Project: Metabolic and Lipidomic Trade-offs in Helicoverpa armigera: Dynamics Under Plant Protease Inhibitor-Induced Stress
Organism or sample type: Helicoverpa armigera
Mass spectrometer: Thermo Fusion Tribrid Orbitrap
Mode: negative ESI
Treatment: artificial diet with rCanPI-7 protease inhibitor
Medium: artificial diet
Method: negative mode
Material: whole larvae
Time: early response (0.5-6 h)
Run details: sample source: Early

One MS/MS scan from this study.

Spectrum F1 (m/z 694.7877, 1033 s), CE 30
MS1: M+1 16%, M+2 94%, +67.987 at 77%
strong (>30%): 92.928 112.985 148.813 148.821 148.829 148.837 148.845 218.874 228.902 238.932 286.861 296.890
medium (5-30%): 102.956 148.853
Reads as inorganic or metal-containing ion. Confidence 0.80.
